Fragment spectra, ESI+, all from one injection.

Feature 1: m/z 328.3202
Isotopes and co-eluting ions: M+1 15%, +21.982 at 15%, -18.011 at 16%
328.320 100 C20H42NO2+ precursor
311.294 49 C20H39O2+ (loss of NH3)
310.310 18 C20H40NO+ (loss of H2O)
290.232 7
229.833 9
144.909 7
110.946 6
109.101 8 C8H13+
95.086 12 C7H11+
89.060 9
83.086 6 C6H11+
81.070 7 C6H9+
Identity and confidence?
Likely NAE 18:0, CCCCCCCCCCCCCCCCCC(=O)NCCO or a close isomer (C20H41NO2, [M+H]+). Retention time: 3.7 min. CE 25.
Ranked candidates for C20H41NO2 [M+H]+: NAE 18:0, CCCCCCCCCCCCCCCCCC(=O)NCCO 86%; none of these 14%

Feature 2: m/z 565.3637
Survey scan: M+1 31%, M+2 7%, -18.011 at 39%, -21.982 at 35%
565.363 100 C29H54N2NaO5S+ precursor
547.354 1 C29H52N2NaO4S+ (loss of H2O)
463.291 1
435.301 1 C23H44N2NaO2S+
301.233 1 C16H33N2OS+
Annotation?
C29H54N2NaO5S+; most likely C29H54N2O5S as [M+Na]+. No structure assigned. Another ion of the same compound would help confirm this. Retention time: 3.7 min. CE 25.

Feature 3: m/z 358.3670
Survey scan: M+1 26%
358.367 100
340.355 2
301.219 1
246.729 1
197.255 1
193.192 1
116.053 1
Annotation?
Composition C22H48NO2+; not identified further. A better scan would help confirm this. Retention time: 3.6 min. CE 25.

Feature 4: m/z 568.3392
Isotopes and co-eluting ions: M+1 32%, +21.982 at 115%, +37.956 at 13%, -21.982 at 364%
568.347 10 C30H51NO7P+ precursor
550.328 2
509.259 4
301.230 2
184.073 100 C5H15NO4P+
146.982 3
125.000 1
104.107 8 C5H14NO+
102.128 7 C6H16N+
86.097 4 C5H12N+
Which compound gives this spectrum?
Likely the lipid LPC 22:6 (C30H50NO7P, [M+H]+). Retention time: 3.7 min. CE 25.

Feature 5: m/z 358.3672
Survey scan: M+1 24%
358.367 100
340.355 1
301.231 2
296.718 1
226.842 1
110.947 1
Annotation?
Ion formula probably C22H48NO2+. Retention time: 3.7 min. CE 25.

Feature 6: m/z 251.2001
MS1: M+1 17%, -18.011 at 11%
251.200 100 C16H27O2+ precursor
241.986 12
233.189 25
233.117 11
215.178 36
191.179 11 C14H23+ (loss of C2H4O2)
147.116 11 C11H15+
139.076 11 C8H11O2+
135.117 12 C10H15+
133.101 20 C10H13+
127.112 12 C8H15O+
123.117 11 C9H15+
121.101 25 C9H13+
119.085 12 C9H11+
113.096 16 C7H13O+
109.101 22 C8H13+
107.085 15 C8H11+
107.049 10 C7H7O+
98.984 10
97.101 9 C7H13+
95.086 25 C7H11+
93.070 19 C7H9+
91.054 11 C7H7+
85.102 11 C6H13+
81.070 20 C6H9+
79.055 10 C6H7+
Identity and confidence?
Composition C16H27O2+; not identified further. Retention time: 3.8 min. CE 25.
Ranked candidates for C16H26O2 [M+H]+: Sclareolide, CC1(C)CCCC2(C)C1CCC1(C)OC(=O)CC12 10%; none of these 90%

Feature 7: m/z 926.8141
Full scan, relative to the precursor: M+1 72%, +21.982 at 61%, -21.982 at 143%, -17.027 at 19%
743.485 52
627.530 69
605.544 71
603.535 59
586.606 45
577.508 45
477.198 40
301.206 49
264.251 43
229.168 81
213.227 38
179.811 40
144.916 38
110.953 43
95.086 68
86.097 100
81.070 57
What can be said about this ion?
Composition C59H108NO6+; not identified further. Retention time: 3.7 min. CE 25.

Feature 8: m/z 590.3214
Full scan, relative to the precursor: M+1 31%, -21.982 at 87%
590.316 27 C30H50NNaO7P+ precursor
531.247 100 C27H41NaO7P+ (loss of C3H9N)
531.151 2
407.314 2
407.255 36
385.274 18
301.235 4
195.959 1
146.981 63 C2H5NaO4P+
104.107 22 C5H14NO+
93.071 1
91.054 2
86.097 20 C5H12N+
81.070 2
Annotation?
Tentatively the lipid LPC 22:6 (C30H50NO7P, [M+Na]+). Retention time: 3.7 min. CE 25.

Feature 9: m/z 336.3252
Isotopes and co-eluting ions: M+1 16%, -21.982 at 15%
336.327 95 C22H42NO+ precursor
301.236 52
280.263 65 C18H34NO+ (loss of C4H8)
263.236 100 C18H31O+ (loss of C4H11N)
262.941 37
256.882 36
245.226 55
228.171 32
228.151 31
199.217 31
195.809 32
161.132 38 C12H17+
135.117 32 C10H15+
97.102 42 C7H13+
95.085 63 C7H11+
82.922 30
81.070 46 C6H9+
Best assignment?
Ion formula probably C22H42NO+. Retention time: 3.8 min. CE 25.

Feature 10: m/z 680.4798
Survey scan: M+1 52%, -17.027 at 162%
663.449 52
607.390 84 C38H56O4P+ (loss of C4H11N)
551.327 100 C34H48O4P+
495.265 90 C30H40O4P+
439.202 9 C26H32O4P+
230.121 9
184.073 14 C5H15NO4P+
161.899 7
90.039 6
Annotation?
Likely Tris(2,4-di-tert-butylphenyl)phosphate, CC(C)(C)c1ccc(OP(=O)(Oc2ccc(C(C)(C)C)cc2C(C)(C)C)Oc2ccc(C(C)(C)C)cc2C(C)(C)C)c(C(C)(C)C)c1 or a close isomer (C42H63O4P, [M+NH4]+). Likely class: Organic phosphoric acids and derivatives. Retention time: 3.8 min. CE 25.
Ranked candidates for C42H63O4P [M+NH4]+: Tris(2,4-di-tert-butylphenyl)phosphate, CC(C)(C)c1ccc(OP(=O)(Oc2ccc(C(C)(C)C)cc2C(C)(C)C)Oc2ccc(C(C)(C)C)cc2C(C)(C)C)c(C(C)(C)C)c1 35%; tris(3,5-ditert-butylphenyl) phosphate, CC(C)(C)c1cc(OP(=O)(Oc2cc(C(C)(C)C)cc(C(C)(C)C)c2)Oc2cc(C(C)(C)C)cc(C(C)(C)C)c2)cc(C(C)(C)C)c1 4%; none of these 61%

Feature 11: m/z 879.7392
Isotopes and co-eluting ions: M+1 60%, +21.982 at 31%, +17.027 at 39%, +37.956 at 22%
879.738 100 C55H100NaO6+ precursor
876.451 1
820.480 4
804.847 1
696.486 5
623.498 7
606.555 3
605.551 1
601.520 3
599.501 3 C37H68NaO4+
597.485 4 C37H66NaO4+
580.534 2
579.534 2
578.526 3
577.517 5 C35H70NaO4+
575.501 3 C35H68NaO4+
301.224 2
239.236 1
219.948 1
219.926 1
184.073 2 C9H12O4+•
149.052 1
135.832 1
133.086 1
123.117 1 C9H15+
110.951 1
109.101 1 C8H13+
97.101 1 C7H13+
95.086 1 C7H11+
89.060 1
83.086 1 C6H11+
81.070 1 C6H9+
What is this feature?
Composition C55H100NaO6+; not identified further. Retention time: 3.7 min. CE 25.

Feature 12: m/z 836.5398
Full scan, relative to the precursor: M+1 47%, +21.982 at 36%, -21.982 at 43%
836.534 32
777.465 51
653.597 3
653.474 100 C34H70O9P+
653.347 4
651.525 5
186.077 3
185.074 3
184.073 69 C5H15NO4P+
149.081 2
146.982 3
87.961 2
86.097 13 C5H12N+
84.899 2
82.991 2
What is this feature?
[M+H]+ of C46H78NO10P; a weak lead is CCCc1oc(CCCCCCCCC(=O)OCC(COP(=O)([O-])OCC[N+](C)(C)C)OC(=O)CCCC=CCC=CCC=CCC=CCCCCCO)c(C)c1C or something close to it. A better scan would help confirm this. Retention time: 3.7 min. CE 25.

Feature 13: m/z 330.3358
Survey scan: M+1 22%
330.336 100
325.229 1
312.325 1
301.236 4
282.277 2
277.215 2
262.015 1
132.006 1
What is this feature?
Ion formula probably C20H44NO2+. Retention time: 3.7 min. CE 25.

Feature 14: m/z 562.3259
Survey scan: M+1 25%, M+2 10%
562.323 22 C26H54KNO7P+ precursor
503.250 35
499.352 2
387.302 5
301.215 5
284.294 7 C18H38NO+
230.080 2
219.175 3
184.073 3
169.093 1
163.102 2
149.076 2
148.113 2
104.107 100 C5H14NO+
88.112 2
86.097 13 C5H12N+
Which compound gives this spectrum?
Tentatively the lipid LPC 18:0 (C26H54NO7P, [M+K]+). Retention time: 3.6 min. CE 25.

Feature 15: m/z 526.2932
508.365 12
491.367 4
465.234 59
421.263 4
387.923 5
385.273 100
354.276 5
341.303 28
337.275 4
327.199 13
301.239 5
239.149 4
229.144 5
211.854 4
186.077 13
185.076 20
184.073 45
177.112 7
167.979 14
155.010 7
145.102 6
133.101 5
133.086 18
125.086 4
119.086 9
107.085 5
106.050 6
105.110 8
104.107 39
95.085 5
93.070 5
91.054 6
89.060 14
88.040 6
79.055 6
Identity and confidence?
Ion formula probably C27H45NO7P+. The spectrum may be mixed. Retention time: 3.7 min. CE 25.

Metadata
Source: Mus musculus
Acquired on: Thermo Q Exactive Plus Orbitrap
Material: liver
Treatment: 24 h fasting, no NAC
Genotype: wild type
Method: positive mode, reversed phase C18
Sample: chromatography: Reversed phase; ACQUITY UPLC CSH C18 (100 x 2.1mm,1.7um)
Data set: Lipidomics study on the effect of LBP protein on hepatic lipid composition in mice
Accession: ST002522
